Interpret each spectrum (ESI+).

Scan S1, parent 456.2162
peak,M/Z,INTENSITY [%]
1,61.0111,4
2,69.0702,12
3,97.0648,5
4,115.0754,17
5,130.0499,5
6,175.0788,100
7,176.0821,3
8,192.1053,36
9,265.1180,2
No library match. Ranked ion formulas (unconfirmed): C21H34N3O6S+ (97% of fragment height). Top candidate: [M+H]+ of C21H33N3O6S. Assuming C21H34N3O6S+: fragments: 192.1053 C8H18NO2S+, 175.0788 C8H15O2S+, 130.0499 C5H8NO3+, 115.0754 C6H11O2+, 97.0648 C6H9O+, 69.0702 C5H9+. It comes off at 1.7 min.

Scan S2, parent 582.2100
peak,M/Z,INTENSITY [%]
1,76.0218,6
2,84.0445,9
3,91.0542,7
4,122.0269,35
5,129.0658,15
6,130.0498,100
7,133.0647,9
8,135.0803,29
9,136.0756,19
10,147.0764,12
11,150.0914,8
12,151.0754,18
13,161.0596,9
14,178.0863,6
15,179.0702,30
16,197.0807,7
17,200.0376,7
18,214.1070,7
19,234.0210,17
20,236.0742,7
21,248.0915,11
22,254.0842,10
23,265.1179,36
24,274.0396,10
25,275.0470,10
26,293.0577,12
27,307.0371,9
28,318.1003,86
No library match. No formula scored well. Fragments with one fitting formula: 150.0914 C9H12NO+, 147.0764 C5H11N2O3+, 130.0498 C5H8NO3+, 129.0658 C5H9N2O2+, 91.0542 C7H7+, 84.0445 C4H6NO+. It comes off at 1.7 min.

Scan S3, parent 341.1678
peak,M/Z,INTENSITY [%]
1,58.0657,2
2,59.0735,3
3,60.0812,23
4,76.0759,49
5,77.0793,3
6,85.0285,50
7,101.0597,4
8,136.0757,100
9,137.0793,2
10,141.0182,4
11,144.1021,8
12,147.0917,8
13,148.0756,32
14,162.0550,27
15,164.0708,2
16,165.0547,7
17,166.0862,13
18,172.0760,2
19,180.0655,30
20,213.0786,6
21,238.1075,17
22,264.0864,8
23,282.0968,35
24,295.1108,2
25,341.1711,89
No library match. No formula scored well. Fragments with one fitting formula: 147.0917 C9H11N2+, 144.1021 C7H14NO2+, 136.0757 C8H10NO+, 85.0285 C4H5O2+, 76.0759 C3H10NO+, 60.0812 C3H10N+. It comes off at 1.7 min.

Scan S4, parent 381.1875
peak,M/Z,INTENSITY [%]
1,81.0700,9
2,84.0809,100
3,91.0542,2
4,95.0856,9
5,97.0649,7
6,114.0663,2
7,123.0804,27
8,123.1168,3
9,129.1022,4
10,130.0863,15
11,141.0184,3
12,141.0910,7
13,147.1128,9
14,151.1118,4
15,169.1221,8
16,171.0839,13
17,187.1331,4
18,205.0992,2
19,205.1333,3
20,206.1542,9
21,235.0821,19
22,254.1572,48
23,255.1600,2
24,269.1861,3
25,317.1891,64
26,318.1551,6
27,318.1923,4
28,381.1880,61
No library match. Ranked ion formulas (unconfirmed): C16H33N2O4S2+ (100% of fragment height). Top candidate: [M+H]+ of C16H32N2O4S2. Assuming C16H33N2O4S2+: fragment formulas: 318.1551 C15H28NO2S2+, 317.1891 C15H29N2O3S+, 254.1572 C14H24NOS+, 235.0821 C10H19O2S2+, 206.1542 C13H20NO+, 187.1331 C10H19O3+, 171.0839 C9H15OS+, 169.1221 C10H17O2+, 151.1118 C10H15O+, 147.1128 C6H15N2O2+, 141.0910 C8H13O2+, 130.0863 C6H12NO2+, 129.1022 C6H13N2O+, 123.0804 C8H11O+, 97.0649 C6H9O+, 95.0856 C7H11+, 84.0809 C5H10N+, 81.0700 C6H9+. It comes off at 1.8 min.

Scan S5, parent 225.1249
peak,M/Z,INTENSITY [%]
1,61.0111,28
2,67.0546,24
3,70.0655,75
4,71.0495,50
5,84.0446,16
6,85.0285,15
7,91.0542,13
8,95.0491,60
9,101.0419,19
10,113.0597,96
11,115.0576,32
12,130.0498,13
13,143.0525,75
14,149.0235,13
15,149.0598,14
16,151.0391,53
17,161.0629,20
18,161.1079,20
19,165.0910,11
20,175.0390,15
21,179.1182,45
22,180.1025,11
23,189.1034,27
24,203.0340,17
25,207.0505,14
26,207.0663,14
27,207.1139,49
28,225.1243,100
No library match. No formula scored well. Neutral losses: H2O to 207.1139, 2 H2O to 189.1034. Fragments with one fitting formula: 161.1079 C10H13N2+, 130.0498 C5H8NO3+, 113.0597 C6H9O2+, 95.0491 C6H7O+, 91.0542 C7H7+, 85.0285 C4H5O2+, 84.0446 C4H6NO+, 71.0495 C4H7O+, 70.0655 C4H8N+, 67.0546 C5H7+. It comes off at 1.8 min.

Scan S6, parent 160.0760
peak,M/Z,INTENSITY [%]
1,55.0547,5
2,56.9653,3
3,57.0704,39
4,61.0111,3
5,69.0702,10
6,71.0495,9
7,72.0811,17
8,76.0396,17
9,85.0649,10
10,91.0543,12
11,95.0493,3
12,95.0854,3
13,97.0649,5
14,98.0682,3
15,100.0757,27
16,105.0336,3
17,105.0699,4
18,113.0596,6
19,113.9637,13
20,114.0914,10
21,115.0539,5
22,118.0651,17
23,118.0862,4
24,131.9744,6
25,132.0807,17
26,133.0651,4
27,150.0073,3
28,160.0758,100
C10H10NO+; most likely C10H9NO as [M+H]+. No structure assigned. It comes off at 1.8 min.

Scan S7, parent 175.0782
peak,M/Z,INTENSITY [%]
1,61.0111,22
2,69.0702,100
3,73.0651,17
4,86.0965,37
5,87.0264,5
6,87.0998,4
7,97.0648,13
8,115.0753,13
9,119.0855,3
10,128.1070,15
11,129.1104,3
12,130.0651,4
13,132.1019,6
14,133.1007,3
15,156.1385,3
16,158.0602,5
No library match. No formula scored well. Fragments with one fitting formula: 115.0753 C6H11O2+, 97.0648 C6H9O+, 73.0651 C4H9O+, 69.0702 C5H9+. It comes off at 1.8 min.

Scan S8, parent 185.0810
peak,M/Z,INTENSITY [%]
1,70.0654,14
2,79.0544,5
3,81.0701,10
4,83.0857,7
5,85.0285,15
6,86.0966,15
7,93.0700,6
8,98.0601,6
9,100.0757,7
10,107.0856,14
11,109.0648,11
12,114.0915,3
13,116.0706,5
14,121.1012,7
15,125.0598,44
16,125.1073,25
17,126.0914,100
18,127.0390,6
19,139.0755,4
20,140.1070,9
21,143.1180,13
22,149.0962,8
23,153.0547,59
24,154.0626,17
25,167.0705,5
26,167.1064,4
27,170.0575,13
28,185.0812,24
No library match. No formula scored well. Neutral losses: CH4O to 153.0547, C2H4O2 to 125.0598. Fragments with one fitting formula: 153.0547 C8H9O3+, 127.0390 C6H7O3+, 125.0598 C7H9O2+, 116.0706 C5H10NO2+, 109.0648 C7H9O+, 107.0856 C8H11+, 93.0700 C7H9+, 85.0285 C4H5O2+, 83.0857 C6H11+, 81.0701 C6H9+, 79.0544 C6H7+. It comes off at 1.8 min.

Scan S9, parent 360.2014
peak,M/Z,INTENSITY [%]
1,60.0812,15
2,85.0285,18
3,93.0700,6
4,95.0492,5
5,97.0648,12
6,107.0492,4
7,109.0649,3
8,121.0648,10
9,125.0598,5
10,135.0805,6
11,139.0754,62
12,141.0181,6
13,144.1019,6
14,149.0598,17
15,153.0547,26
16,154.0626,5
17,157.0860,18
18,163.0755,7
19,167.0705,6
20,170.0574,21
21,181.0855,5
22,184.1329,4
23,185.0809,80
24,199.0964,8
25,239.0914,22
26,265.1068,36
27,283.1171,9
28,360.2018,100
C17H30NO7+; most likely C17H29NO7 as [M+H]+. No structure assigned. Likely class: Fatty Acyls. Confidence 0.88. It comes off at 1.8 min.
Peaks:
360.2018 C17H30NO7+ (precursor)
283.1171 C14H19O6+
265.1068 C14H17O5+
199.0964 C10H15O4+
185.0809 C9H13O4+
184.1329 C10H18NO2+
181.0855 C10H13O3+
170.0574 C8H10O4+•
167.0705 C9H11O3+
163.0755 C10H11O2+
157.0860 C8H13O3+
153.0547 C8H9O3+
149.0598 C9H9O2+
144.1019 C7H14NO2+
141.0181 C6H5O4+
139.0754 C8H11O2+
135.0805 C9H11O+
125.0598 C7H9O2+
121.0648 C8H9O+
109.0649 C7H9O+
107.0492 C7H7O+
97.0648 C6H9O+
95.0492 C6H7O+
93.0700 C7H9+
85.0285 C4H5O2+
60.0812 C3H10N+

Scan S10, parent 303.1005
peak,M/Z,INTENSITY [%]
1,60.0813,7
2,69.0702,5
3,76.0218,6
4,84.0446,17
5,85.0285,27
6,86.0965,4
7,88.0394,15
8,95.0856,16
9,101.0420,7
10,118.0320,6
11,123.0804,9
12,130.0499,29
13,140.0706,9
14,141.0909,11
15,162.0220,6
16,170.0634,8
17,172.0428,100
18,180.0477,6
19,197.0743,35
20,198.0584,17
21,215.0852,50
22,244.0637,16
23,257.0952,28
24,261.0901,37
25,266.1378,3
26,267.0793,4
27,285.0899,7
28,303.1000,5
C12H19N2O5S+; most likely C12H18N2O5S as [M+H]+. No structure assigned. Likely class: Carboxylic acids and derivatives. Confidence 0.88. It comes off at 1.8 min.
Peaks:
303.1000 C12H19N2O5S+ (precursor)
285.0899 C12H17N2O4S+
261.0901 C10H17N2O4S+
257.0952 C11H17N2O3S+
244.0637 C10H14NO4S+
215.0852 C9H15N2O2S+
198.0584 C9H12NO2S+
197.0743 C9H13N2OS+
180.0477 C9H10NOS+
172.0428 C7H10NO2S+
170.0634 C8H12NOS+
162.0220 C5H8NO3S+
141.0909 C8H13O2+
140.0706 C7H10NO2+
130.0499 C5H8NO3+
123.0804 C8H11O+
118.0320 C4H8NOS+
101.0420 C5H9S+
95.0856 C7H11+
88.0394 C3H6NO2+
86.0965 C5H12N+
85.0285 C4H5O2+
84.0446 C4H6NO+
76.0218 C2H6NS+
69.0702 C5H9+
60.0813 C3H10N+

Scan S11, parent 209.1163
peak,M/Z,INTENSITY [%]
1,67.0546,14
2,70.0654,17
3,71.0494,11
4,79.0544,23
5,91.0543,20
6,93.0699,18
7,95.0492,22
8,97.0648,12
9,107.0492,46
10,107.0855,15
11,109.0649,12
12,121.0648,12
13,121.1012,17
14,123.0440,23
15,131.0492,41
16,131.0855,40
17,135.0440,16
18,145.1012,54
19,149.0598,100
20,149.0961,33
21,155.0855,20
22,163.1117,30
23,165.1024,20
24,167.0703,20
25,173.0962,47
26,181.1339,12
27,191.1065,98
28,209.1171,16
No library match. No formula scored well. Neutral losses: H2O to 191.1065, 2 H2O to 173.0962, C2H4O2 to 149.0961, CH2O2 + H2O to 145.1012. Fragments with one fitting formula: 165.1024 C9H13N2O+, 149.0961 C10H13O+, 145.1012 C11H13+, 131.0855 C10H11+, 123.0440 C7H7O2+, 121.1012 C9H13+, 121.0648 C8H9O+, 109.0649 C7H9O+, 107.0855 C8H11+, 107.0492 C7H7O+, 97.0648 C6H9O+, 95.0492 C6H7O+, 93.0699 C7H9+, 91.0543 C7H7+, 79.0544 C6H7+, 71.0494 C4H7O+, 70.0654 C4H8N+, 67.0546 C5H7+. It comes off at 1.8 min.

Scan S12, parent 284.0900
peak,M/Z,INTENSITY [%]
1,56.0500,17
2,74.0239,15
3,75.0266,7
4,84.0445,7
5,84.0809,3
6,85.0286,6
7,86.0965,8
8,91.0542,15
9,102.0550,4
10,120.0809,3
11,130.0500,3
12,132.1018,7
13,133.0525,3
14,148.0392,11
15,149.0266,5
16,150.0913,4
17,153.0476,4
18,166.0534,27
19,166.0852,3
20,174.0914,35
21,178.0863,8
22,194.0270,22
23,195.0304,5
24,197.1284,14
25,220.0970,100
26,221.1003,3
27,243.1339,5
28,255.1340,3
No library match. No formula scored well. Fragments with one fitting formula: 91.0542 C7H7+, 86.0965 C5H12N+, 85.0286 C4H5O2+, 84.0445 C4H6NO+, 74.0239 C2H4NO2+, 56.0500 C3H6N+. It comes off at 1.8 min.

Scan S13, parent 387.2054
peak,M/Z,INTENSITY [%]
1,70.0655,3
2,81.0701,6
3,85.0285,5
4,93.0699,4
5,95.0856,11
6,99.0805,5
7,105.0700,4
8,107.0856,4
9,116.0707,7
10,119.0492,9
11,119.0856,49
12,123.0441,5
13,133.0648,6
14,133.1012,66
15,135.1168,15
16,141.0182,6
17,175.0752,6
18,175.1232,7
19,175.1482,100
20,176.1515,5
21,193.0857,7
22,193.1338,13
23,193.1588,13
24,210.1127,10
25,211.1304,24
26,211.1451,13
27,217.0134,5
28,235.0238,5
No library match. Ranked ion formulas (unconfirmed): C17H31N4O4S+ (91% of fragment height). Fragments with one fitting formula: 135.1168 C10H15+, 133.1012 C10H13+, 123.0441 C7H7O2+, 119.0856 C9H11+, 116.0707 C5H10NO2+, 95.0856 C7H11+, 81.0701 C6H9+. It comes off at 1.9 min.

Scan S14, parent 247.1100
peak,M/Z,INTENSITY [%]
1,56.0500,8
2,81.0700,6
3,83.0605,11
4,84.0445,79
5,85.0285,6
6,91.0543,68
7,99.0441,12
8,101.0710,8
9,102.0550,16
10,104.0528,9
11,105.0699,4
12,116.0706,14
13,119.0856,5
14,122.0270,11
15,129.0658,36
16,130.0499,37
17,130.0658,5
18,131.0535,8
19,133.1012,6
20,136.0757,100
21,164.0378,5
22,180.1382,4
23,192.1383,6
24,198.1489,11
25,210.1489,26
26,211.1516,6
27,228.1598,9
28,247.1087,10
C13H15N2O3+; most likely C13H14N2O3 as [M+H]+. No structure assigned. Confidence 0.88. It comes off at 1.9 min.
Candidates, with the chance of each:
Phenylacetylglutamine, NC(=O)CCC(NC(=O)Cc1ccccc1)C(=O)O as [M+H-H2O]+ 0.08
Antineoplaston A10, O=C1CCC(NC(=O)Cc2ccccc2)C(=O)N1 as [M+H]+ 0.05
not listed 0.87
Peaks:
247.1087 C13H15N2O3+ (precursor)
136.0757 C8H10NO+
133.1012 C10H13+
130.0658 C9H8N+
130.0499 C5H8NO3+
129.0658 C5H9N2O2+
119.0856 C9H11+
116.0706 C5H10NO2+
105.0699 C8H9+
102.0550 C4H8NO2+
101.0710 C4H9N2O+
99.0441 C5H7O2+
91.0543 C7H7+
85.0285 C4H5O2+
84.0445 C4H6NO+
83.0605 C4H7N2+
81.0700 C6H9+
56.0500 C3H6N+

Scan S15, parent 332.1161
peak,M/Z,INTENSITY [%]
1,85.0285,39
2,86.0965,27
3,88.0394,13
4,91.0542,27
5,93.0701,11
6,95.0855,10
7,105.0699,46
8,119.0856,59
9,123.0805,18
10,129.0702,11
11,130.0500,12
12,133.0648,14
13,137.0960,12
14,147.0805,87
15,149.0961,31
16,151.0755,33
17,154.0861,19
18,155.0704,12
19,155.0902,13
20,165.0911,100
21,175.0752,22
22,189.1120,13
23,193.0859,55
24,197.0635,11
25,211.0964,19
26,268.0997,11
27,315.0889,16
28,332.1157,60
C14H22NO6S+; most likely C14H21NO6S as [M+H]+. No structure assigned. Likely class: Carboxylic acids and derivatives. Confidence 0.81. It comes off at 1.9 min.
Peaks:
332.1157 C14H22NO6S+ (precursor)
315.0889 C14H19O6S+
268.0997 C13H18NO3S+
211.0964 C11H15O4+
197.0635 C10H13O2S+
193.0859 C11H13O3+
189.1120 C9H17O4+
175.0752 C11H11O2+
165.0911 C10H13O2+
155.0704 C8H11O3+
154.0861 C8H12NO2+
151.0755 C9H11O2+
149.0961 C10H13O+
147.0805 C10H11O+
137.0960 C9H13O+
133.0648 C9H9O+
130.0500 C5H8NO3+
129.0702 C10H9+
123.0805 C8H11O+
119.0856 C9H11+
105.0699 C8H9+
95.0855 C7H11+
93.0701 C7H9+
91.0542 C7H7+
88.0394 C3H6NO2+
86.0965 C5H12N+
85.0285 C4H5O2+

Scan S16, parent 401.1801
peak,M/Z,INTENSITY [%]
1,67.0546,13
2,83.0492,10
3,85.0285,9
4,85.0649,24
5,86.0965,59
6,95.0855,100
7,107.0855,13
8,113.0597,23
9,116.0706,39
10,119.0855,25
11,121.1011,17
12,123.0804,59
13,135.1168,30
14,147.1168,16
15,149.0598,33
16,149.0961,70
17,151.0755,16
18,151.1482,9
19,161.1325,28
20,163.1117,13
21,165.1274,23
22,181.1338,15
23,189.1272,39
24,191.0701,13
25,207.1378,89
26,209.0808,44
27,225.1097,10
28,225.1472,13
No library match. No formula scored well. Neutral losses: C6H8O6 to 225.1472. Fragments with one fitting formula: 161.1325 C12H17+, 151.1482 C11H19+, 149.0961 C10H13O+, 147.1168 C11H15+, 135.1168 C10H15+, 121.1011 C9H13+, 119.0855 C9H11+, 116.0706 C5H10NO2+, 107.0855 C8H11+, 95.0855 C7H11+, 86.0965 C5H12N+, 85.0649 C5H9O+, 85.0285 C4H5O2+, 83.0492 C5H7O+, 67.0546 C5H7+. It comes off at 1.9 min.

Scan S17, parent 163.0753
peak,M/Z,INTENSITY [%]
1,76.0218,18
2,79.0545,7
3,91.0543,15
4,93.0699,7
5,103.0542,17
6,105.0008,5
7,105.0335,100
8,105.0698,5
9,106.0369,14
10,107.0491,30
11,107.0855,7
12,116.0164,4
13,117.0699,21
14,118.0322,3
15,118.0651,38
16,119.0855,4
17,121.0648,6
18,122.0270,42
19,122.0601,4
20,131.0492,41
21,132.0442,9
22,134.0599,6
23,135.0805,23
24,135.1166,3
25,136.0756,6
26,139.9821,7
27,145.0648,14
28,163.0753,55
C10H11O2+; most likely C10H10O2 as [M+H]+. No structure assigned. Confidence 0.90. It comes off at 1.9 min.
Candidates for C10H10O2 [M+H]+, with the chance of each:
Benzoylacetone, CC(=O)CC(=O)c1ccccc1 0.25
Allyl benzoate, C=CCOC(=O)c1ccccc1 0.08
2,3,4,8-tetrahydroazulene-1,5-dione, O=C1C=CCC2=C(CCC2=O)C1 0.05
not listed 0.62
Peaks:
163.0753 C10H11O2+ (precursor)
145.0648 C10H9O+
135.0805 C9H11O+
131.0492 C9H7O+
121.0648 C8H9O+
117.0699 C9H9+
107.0855 C8H11+
107.0491 C7H7O+
105.0698 C8H9+
105.0335 C7H5O+
103.0542 C8H7+
93.0699 C7H9+
91.0543 C7H7+
79.0545 C6H7+

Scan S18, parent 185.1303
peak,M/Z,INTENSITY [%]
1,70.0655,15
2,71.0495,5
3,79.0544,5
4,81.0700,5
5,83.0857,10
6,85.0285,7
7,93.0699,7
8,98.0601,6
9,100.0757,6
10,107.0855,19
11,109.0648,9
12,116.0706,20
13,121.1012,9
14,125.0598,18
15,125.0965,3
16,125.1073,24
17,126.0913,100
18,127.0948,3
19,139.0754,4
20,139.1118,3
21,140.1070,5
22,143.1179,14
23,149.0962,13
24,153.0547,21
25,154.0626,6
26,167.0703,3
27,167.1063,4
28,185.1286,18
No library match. No formula scored well. Fragments with one fitting formula: 143.1179 C7H15N2O+, 126.0913 C7H12NO+, 125.1073 C7H13N2+, 125.0598 C7H9O2+, 121.1012 C9H13+, 116.0706 C5H10NO2+, 109.0648 C7H9O+, 107.0855 C8H11+, 100.0757 C5H10NO+, 98.0601 C5H8NO+, 93.0699 C7H9+, 85.0285 C4H5O2+, 83.0857 C6H11+, 79.0544 C6H7+, 70.0655 C4H8N+. It comes off at 1.9 min.

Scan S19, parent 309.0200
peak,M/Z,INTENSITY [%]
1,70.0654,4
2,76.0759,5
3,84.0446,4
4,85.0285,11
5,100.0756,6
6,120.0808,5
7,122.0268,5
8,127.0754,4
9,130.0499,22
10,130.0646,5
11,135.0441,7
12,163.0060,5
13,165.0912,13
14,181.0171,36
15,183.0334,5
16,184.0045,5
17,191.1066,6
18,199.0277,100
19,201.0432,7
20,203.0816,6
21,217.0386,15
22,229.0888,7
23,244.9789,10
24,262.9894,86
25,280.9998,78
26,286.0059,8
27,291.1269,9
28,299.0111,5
Likely metal adduct ion. Confidence 0.51. It comes off at 1.9 min.

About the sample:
Source: Homo sapiens
Mass spectrometer: Q Exactive
Study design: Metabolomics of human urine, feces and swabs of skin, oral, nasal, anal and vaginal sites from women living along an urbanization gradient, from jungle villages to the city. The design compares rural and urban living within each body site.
Clinical group: healthy
Method: C18 positive ESI, Q Exactive
Material: urine
Extract: methanol
Dataset: Amerindians UrbanizationGradient
MassIVE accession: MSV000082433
